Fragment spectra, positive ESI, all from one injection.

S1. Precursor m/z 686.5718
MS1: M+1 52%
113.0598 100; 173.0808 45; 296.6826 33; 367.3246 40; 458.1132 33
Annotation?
Best ion formula, uncertain: C43H76NO5+. It comes off at 16.2 min. Energy setting: 30.
Peak formulas, by exact mass: 113.0598 C6H9O2+ | 173.0808 C8H13O4+

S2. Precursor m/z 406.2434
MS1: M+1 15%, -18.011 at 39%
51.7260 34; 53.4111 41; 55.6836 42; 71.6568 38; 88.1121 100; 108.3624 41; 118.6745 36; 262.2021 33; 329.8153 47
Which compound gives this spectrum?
Best ion formula, uncertain: C19H36NO8+. This scan alone may not settle the call. Much of the strong signal is not assigned to this ion. It comes off at 16.2 min. Energy setting: 30.

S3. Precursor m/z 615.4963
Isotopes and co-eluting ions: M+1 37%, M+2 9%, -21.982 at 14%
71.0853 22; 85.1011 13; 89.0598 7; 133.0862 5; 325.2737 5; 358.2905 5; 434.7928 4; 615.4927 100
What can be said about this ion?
Best ion formula, uncertain: C37H68NaO5+. It comes off at 16.2 min. Energy setting: 30.
Peak formulas, by exact mass: 71.0853 C5H11+ | 85.1011 C6H13+ | 325.2737 C20H37O3+ | 615.4927 C37H68NaO5+ (precursor)

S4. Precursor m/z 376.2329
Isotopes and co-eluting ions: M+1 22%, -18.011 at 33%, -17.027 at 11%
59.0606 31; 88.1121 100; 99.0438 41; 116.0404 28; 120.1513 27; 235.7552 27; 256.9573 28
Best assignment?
Best ion formula, uncertain: C18H34NO7+. This scan alone may not settle the call. It comes off at 16.2 min. Energy setting: 30.
Peak formulas, by exact mass: 88.1121 C5H14N+ | 99.0438 C5H7O2+

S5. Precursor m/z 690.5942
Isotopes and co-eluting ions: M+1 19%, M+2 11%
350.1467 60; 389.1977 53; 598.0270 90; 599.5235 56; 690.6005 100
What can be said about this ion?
Best ion formula, uncertain: C43H78NO5+. The selected precursor is its M+2 isotope peak. It comes off at 16.2 min. Energy setting: 30.

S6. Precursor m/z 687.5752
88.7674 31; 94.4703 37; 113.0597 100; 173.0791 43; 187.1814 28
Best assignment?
Best ion formula, uncertain: C43H76NO5+. The selected precursor is its M+1 isotope peak. It comes off at 16.2 min. Energy setting: 30.

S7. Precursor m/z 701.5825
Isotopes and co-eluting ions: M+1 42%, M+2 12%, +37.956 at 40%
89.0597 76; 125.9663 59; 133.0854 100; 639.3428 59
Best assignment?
Best ion formula, uncertain: C43H77N2O5+. This ion alone may not settle the call. It comes off at 16.2 min. Energy setting: 30.

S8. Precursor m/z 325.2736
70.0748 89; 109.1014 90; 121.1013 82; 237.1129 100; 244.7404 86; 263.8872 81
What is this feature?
Composition C20H37O3+; not identified further. May be an in-source fragment. Much of the strong signal is not assigned to this ion. The spectrum may be mixed. It comes off at 16.2 min. Energy setting: 30.

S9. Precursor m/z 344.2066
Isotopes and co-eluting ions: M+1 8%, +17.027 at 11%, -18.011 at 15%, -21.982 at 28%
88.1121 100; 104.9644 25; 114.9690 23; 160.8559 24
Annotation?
Best ion formula, uncertain: C17H30NO6+. This ion alone may not settle the call. It comes off at 16.2 min. Energy setting: 30.
Peak formulas, by exact mass: 88.1121 C5H14N+

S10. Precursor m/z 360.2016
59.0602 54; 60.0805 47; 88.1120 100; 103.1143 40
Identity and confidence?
Best ion formula, uncertain: C17H30NO7+. This ion alone may not settle the call. The spectrum may be mixed. It comes off at 16.2 min. Energy setting: 30.
Peak formulas, by exact mass: 60.0805 C3H10N+ | 88.1120 C5H14N+

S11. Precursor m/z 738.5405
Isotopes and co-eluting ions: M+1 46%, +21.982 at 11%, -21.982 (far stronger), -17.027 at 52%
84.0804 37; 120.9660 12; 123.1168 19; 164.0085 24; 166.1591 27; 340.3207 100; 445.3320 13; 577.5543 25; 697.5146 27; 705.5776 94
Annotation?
Ion C40H78NNaO7P+, likely [M+Na]+ of C40H78NO7P; structure open. Class: Glycerophospholipids. This scan alone may not settle the call. It comes off at 16.2 min. Energy setting: 30.
Peak formulas, by exact mass: 84.0804 C5H10N+ | 123.1168 C9H15+ | 164.0085 C2H8NNaO4P+ | 166.1591 C11H20N+ | 340.3207 C21H42NO2+ | 577.5543 C38H73O3+

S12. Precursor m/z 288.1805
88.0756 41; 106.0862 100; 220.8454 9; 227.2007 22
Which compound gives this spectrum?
Composition C14H26NO5+; not identified further. This scan alone may not settle the call. The spectrum may be mixed. It comes off at 16.2 min. Energy setting: 30.
Peak formulas, by exact mass: 88.0756 C4H10NO+ | 106.0862 C4H12NO2+

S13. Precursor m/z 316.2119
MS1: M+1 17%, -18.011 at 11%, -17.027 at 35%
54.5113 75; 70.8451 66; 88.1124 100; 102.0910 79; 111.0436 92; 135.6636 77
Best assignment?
Best ion formula, uncertain: C16H30NO5+. It comes off at 16.2 min. Energy setting: 30.
Peak formulas, by exact mass: 88.1124 C5H14N+ | 102.0910 C5H12NO+ | 111.0436 C6H7O2+

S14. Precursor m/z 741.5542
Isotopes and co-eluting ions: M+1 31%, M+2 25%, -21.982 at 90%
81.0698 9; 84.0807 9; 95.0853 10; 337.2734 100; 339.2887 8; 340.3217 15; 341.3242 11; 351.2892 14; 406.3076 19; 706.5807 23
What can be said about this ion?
Fragments with one fitting formula: 95.0853 C7H11+, 84.0807 C5H10N+, 81.0698 C6H9+. It comes off at 16.2 min. Energy setting: 30.

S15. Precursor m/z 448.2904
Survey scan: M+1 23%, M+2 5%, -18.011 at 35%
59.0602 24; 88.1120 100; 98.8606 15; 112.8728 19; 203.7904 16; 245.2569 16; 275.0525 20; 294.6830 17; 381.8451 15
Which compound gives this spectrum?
Fragments with one fitting formula: 88.1120 C5H14N+, 59.0602 C2H7N2+. It comes off at 16.2 min. Energy setting: 30.

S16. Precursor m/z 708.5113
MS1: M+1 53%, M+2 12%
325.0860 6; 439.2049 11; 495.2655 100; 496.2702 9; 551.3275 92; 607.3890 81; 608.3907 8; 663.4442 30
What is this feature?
Ranked ion formulas (unconfirmed): C44H71NO4P+ (68% of fragment height). It comes off at 16.2 min. Energy setting: 30.

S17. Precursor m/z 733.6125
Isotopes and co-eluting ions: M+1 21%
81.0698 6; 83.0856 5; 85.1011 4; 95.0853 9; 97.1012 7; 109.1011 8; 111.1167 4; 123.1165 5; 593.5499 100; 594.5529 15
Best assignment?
Best ion formula, uncertain: C41H84N2O6P+. The selected precursor is its M+2 isotope peak. It comes off at 16.2 min. Energy setting: 30.

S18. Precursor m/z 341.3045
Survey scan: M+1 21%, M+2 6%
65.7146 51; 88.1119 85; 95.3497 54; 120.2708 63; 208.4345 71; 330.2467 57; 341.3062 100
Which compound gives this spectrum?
Best ion formula, uncertain: C21H41O3+. This scan alone may not settle the call. Much of the strong signal is not assigned to this ion. It comes off at 16.2 min. Energy setting: 30.

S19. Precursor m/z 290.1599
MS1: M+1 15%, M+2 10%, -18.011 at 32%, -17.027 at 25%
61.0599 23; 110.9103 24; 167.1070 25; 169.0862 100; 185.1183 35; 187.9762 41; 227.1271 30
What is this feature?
Composition C13H24NO6+; not identified further. This scan alone may not settle the call. It comes off at 16.3 min. Energy setting: 30.
Peak formulas, by exact mass: 167.1070 C10H15O2+ | 169.0862 C9H13O3+ | 227.1271 C12H19O4+ (CH5NO2 lost)

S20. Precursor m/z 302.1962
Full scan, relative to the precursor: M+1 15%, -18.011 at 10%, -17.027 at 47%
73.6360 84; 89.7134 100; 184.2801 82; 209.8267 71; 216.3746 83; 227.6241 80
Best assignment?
Best ion formula, uncertain: C15H28NO5+. This scan alone may not settle the call. Much of the strong signal is not assigned to this ion. It comes off at 16.3 min. Energy setting: 30.

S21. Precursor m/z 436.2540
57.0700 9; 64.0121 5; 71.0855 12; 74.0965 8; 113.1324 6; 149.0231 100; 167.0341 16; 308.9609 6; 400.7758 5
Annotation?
Fragments with one fitting formula: 113.1324 C8H17+, 74.0965 C4H12N+, 71.0855 C5H11+, 57.0700 C4H9+. The spectrum may be mixed. It comes off at 16.3 min. Energy setting: 30.

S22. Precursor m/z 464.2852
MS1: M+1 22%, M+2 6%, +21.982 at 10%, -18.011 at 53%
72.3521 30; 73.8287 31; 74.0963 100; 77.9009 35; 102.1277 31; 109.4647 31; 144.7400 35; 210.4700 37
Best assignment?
Best ion formula, uncertain: C22H42NO9+. This ion alone may not settle the call. Much of the strong signal is not assigned to this ion. It comes off at 16.3 min. Energy setting: 30.

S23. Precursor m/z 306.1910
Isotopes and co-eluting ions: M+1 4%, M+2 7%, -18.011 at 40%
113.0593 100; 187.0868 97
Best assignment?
Best ion formula, uncertain: C14H28NO6+. This ion alone may not settle the call. It comes off at 16.3 min. Energy setting: 30.
Peak formulas, by exact mass: 113.0593 C6H9O2+

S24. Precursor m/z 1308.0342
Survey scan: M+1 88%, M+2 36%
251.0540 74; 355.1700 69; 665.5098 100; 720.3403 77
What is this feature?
Composition C82H140NaO10+; not identified further. This ion alone may not settle the call. Much of the strong signal is not assigned to this ion. It comes off at 16.3 min. Energy setting: 30.

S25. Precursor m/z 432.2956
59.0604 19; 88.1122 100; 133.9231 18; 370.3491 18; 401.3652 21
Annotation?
Best ion formula, uncertain: C22H42NO7+. This scan alone may not settle the call. The spectrum may be mixed. It comes off at 16.3 min. Energy setting: 30.
Peak formulas, by exact mass: 88.1122 C5H14N+

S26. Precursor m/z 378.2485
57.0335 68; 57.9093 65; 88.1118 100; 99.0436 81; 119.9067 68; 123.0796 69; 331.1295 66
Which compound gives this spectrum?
Best ion formula, uncertain: C18H36NO7+. The spectrum may be mixed. It comes off at 16.3 min. Energy setting: 30.
Peak formulas, by exact mass: 57.0335 C3H5O+ | 88.1118 C5H14N+ | 99.0436 C5H7O2+ | 123.0796 C8H11O+

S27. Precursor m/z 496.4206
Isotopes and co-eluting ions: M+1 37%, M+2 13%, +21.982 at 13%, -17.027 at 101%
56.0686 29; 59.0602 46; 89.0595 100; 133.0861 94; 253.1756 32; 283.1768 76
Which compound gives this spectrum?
Ion C26H58NO7+, likely [M+NH4]+ of C26H54O7; structure open. Class: Organooxygen compounds. This scan alone may not settle the call. It comes off at 16.3 min. Energy setting: 30.
Structure candidates for C26H54O7 [M+NH4]+, most likely first: 3,6,9,12,15,18-Hexaoxadotriacontan-1-ol, CCCCCCCCCCCCCCOCCOCCOCCOCCOCCOCCO 42% | other 58%

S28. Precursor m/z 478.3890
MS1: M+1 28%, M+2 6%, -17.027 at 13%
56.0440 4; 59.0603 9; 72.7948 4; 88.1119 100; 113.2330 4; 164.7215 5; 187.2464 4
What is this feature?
Best ion formula, uncertain: C29H52NO4+. Class: Steroids and steroid derivatives. It comes off at 16.3 min. Energy setting: 30.
Peak formulas, by exact mass: 88.1119 C5H14N+

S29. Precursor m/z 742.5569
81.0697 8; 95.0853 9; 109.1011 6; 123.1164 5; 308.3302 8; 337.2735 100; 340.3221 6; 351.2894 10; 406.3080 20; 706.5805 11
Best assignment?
Fragments with one fitting formula: 123.1164 C9H15+, 109.1011 C8H13+, 95.0853 C7H11+, 81.0697 C6H9+. The spectrum may be mixed. It comes off at 16.3 min. Energy setting: 30.

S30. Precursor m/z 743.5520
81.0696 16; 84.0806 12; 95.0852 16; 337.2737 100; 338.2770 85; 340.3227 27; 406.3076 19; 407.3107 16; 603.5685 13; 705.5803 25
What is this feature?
Fragments with one fitting formula: 95.0852 C7H11+, 84.0806 C5H10N+, 81.0696 C6H9+. The spectrum may be mixed. It comes off at 16.3 min. Energy setting: 30.

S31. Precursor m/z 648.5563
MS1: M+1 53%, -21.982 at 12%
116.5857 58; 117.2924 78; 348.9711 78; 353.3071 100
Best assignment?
Composition C40H74NO5+; not identified further. This scan alone may not settle the call. Much of the strong signal is not assigned to this ion. It comes off at 16.3 min. Energy setting: 30.

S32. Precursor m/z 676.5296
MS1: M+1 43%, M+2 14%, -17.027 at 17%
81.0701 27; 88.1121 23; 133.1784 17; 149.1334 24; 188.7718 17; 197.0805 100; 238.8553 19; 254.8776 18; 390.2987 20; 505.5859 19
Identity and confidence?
Ranked ion formulas (unconfirmed): C44H70NO4+ (48% of fragment height). If C44H70NO4+: main product ions: 390.2987 C24H40NO3+, 197.0805 C10H13O4+, 81.0701 C6H9+. It comes off at 16.3 min. Energy setting: 30.

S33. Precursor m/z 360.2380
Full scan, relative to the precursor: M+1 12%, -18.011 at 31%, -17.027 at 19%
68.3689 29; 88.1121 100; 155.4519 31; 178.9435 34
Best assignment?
Best ion formula, uncertain: C18H34NO6+. This scan alone may not settle the call. It comes off at 16.3 min. Energy setting: 30.
Peak formulas, by exact mass: 88.1121 C5H14N+

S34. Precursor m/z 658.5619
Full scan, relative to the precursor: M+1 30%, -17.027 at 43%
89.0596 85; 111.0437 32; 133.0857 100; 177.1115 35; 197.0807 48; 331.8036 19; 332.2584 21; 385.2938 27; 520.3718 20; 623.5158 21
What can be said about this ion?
Composition C38H76NO7+; not identified further. This scan alone may not settle the call. It comes off at 16.3 min. Energy setting: 30.
Peak formulas, by exact mass: 111.0437 C6H7O2+ | 197.0807 C10H13O4+ | 332.2584 C21H34NO2+ | 385.2938 C22H41O5+

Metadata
Organism or sample type: Caenorhabditis elegans
MS platform: Thermo Orbitrap ID-X Tribrid
Material: whole worms (day 1 adults)
Method: positive mode lipidomics, C18
Genotype: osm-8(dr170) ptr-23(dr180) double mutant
Medium: NGM plates with OP50, 51 mM NaCl
Time: day 1 adult
Sample: sample source: C.Elegans tissue
Study: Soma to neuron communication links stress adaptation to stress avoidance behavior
